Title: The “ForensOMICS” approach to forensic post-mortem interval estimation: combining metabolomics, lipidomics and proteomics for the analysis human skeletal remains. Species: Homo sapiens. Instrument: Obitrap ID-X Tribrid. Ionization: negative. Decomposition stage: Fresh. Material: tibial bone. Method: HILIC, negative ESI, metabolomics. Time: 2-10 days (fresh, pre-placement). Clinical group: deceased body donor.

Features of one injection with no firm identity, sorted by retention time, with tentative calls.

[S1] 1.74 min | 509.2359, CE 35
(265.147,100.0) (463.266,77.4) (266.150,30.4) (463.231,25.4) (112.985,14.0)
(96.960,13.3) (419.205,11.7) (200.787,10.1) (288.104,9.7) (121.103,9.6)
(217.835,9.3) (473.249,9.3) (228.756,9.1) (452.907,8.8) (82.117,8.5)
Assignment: No confident formula. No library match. The spectrum may be mixed.

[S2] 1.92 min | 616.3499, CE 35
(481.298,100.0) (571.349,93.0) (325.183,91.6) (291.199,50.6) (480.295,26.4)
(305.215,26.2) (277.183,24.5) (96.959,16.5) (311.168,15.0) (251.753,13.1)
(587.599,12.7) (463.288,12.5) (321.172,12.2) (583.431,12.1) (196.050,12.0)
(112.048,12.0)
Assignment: No confident formula. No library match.

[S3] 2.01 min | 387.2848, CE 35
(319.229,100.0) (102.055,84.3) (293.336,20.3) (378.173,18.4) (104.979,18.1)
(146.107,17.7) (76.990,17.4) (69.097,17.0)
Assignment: Formula candidates: C20H39N2O5- (score 0.17, explains 43%). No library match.

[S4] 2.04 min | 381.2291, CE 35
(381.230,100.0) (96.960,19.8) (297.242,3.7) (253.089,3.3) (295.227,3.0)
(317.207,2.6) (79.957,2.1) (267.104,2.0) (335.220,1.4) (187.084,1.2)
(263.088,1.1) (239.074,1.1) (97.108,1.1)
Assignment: Precursor loses C3H2O3 to 295.227. Formula candidates: C18H37O6S- (score 0.11, explains 48%). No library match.

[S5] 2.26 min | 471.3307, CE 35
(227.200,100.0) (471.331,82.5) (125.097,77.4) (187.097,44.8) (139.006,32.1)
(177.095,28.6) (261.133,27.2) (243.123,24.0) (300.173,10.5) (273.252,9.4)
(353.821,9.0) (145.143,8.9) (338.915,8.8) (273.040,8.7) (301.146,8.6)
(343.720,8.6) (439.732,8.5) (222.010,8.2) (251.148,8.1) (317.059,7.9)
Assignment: The ion is C26H47O7-. This scan alone may not settle the call.
Peak assignments: 471.331 C26H47O7- precursor; 261.133 C12H21O6-; 251.148 C11H23O6-; 243.123 C12H19O5-; 227.200 C14H27O2-; 187.097 C9H15O4-; 125.097 C8H13O-

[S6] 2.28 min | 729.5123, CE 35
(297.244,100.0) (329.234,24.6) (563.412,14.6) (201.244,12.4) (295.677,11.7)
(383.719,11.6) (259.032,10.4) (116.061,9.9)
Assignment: Formula candidates: C40H73O11- (score 0.24, explains 71%). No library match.

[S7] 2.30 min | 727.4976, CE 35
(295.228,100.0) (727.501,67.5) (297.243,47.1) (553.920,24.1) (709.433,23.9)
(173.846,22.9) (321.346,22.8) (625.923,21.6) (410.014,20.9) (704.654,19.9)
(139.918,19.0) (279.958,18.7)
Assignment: Formula candidates: C40H71O11- (score 0.12, explains 29%). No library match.

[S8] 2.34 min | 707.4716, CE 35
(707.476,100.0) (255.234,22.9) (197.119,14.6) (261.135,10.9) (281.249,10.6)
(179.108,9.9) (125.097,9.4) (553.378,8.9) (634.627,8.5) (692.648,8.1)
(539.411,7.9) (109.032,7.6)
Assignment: Ion formula probably C38H66F3O8-. This ion alone may not settle the call.
Peak assignments: 707.476 C38H66F3O8- precursor; 281.249 C18H33O2-; 261.135 C12H21O6-; 255.234 C16H31O2-; 125.097 C8H13O-; 109.032 C3H6FO3-

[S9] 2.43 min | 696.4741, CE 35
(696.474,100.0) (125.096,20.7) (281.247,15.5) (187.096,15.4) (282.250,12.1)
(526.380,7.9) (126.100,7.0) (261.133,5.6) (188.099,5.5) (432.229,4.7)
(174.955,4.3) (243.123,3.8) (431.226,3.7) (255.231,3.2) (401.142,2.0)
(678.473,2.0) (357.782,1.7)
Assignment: Ion formula probably C39H67O10-.

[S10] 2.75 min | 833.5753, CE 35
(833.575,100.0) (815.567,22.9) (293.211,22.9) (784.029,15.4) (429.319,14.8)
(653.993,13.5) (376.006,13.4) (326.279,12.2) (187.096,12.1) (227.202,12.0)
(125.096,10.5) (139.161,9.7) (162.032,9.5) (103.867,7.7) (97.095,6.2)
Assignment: Likely formula C46H84O11 ([M+Na-2H]-, ion C46H82NaO11-). This ion alone may not settle the call.
Peak assignments: 833.575 C46H82NaO11- precursor; 815.567 C46H80NaO10- (loss of H2O); 227.202 C14H27O2-; 125.096 C8H13O-

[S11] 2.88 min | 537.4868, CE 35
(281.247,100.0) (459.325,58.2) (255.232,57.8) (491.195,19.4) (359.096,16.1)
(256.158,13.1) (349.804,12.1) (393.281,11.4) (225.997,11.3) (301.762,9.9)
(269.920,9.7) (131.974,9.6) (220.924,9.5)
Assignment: The ion is C34H65O4-. Class: Fatty Acyls. This scan alone may not settle the call. The spectrum may be mixed.
Peak assignments: 281.247 C18H33O2-; 255.232 C16H31O2-

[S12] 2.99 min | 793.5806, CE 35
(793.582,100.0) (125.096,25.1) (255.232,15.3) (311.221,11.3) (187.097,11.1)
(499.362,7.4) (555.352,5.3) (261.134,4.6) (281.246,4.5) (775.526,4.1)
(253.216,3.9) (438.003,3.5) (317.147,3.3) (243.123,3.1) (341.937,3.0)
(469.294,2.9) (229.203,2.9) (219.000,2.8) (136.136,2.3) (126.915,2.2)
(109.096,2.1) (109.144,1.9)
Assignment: Ion formula probably C46H81O10-.
Peak assignments: 793.582 C46H81O10- precursor; 555.352 C30H51O9-; 499.362 C28H51O7-; 317.147 C11H25O10-; 311.221 C18H31O4-; 281.246 C18H33O2-; 261.134 C12H21O6-; 255.232 C16H31O2-; 253.216 C16H29O2-; 243.123 C12H19O5-; 187.097 C9H15O4-; 125.096 C8H13O-

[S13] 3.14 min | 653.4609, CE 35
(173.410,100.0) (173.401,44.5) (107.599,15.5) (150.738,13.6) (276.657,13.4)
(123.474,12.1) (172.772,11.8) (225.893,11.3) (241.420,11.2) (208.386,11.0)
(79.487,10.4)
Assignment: The ion is C37H65O9-. This scan alone may not settle the call. Much of the strong signal is not assigned to this ion.

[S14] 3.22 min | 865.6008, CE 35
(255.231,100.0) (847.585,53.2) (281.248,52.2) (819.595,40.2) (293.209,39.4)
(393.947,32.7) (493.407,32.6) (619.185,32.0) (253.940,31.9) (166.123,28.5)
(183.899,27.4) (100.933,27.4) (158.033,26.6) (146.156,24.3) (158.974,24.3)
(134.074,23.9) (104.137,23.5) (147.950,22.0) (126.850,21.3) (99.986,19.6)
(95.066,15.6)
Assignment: The ion is C49H85O12-. This ion alone may not settle the call.

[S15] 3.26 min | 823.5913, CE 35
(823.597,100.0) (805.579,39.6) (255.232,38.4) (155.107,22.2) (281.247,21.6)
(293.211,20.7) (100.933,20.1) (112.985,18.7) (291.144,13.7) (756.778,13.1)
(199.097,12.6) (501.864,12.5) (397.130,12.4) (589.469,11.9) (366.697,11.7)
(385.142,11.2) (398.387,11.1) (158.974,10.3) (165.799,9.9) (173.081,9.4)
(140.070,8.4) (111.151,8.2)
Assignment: Precursor loses H2O to 805.579. No confident formula. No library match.

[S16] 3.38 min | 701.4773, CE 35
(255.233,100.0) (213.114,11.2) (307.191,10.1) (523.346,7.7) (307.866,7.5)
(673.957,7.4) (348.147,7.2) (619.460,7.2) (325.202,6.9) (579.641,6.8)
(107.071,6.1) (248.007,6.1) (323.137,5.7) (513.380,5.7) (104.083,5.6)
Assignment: No confident formula. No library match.

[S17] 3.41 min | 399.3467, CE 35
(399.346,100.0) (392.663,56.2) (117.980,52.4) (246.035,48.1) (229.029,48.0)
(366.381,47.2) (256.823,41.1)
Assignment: The ion is C24H47O4-. This scan alone may not settle the call. Much of the strong signal is not assigned to this ion.

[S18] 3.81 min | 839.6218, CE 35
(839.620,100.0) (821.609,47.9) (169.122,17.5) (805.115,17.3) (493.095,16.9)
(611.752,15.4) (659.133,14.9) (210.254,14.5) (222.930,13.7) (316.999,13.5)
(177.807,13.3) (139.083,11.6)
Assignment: Ion formula probably C48H87O11-. This ion alone may not settle the call.

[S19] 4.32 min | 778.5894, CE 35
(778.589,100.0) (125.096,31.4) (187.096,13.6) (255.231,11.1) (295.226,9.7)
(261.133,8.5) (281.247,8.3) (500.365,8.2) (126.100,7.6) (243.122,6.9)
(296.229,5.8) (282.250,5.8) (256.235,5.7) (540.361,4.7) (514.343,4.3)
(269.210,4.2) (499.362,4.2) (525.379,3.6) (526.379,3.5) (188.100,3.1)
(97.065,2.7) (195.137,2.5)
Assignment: Ion formula probably C46H81O9-.

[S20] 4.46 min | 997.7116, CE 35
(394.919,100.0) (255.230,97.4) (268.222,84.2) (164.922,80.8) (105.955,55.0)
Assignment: Ion formula probably C56H102O12P-. Much of the strong signal is not assigned to this ion.

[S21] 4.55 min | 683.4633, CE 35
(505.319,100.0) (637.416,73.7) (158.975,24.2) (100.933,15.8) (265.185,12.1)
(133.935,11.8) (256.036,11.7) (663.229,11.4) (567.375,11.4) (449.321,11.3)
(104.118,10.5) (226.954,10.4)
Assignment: Precursor loses C2H6O to 637.416. No confident formula. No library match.

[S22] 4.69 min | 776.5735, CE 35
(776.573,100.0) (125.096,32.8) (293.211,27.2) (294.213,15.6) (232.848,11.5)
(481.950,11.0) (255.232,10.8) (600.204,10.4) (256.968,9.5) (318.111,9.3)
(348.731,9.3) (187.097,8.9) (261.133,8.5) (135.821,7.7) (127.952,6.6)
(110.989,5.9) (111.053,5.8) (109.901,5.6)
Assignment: The ion is C46H79O9-. The selected precursor is its M+1 isotope peak.
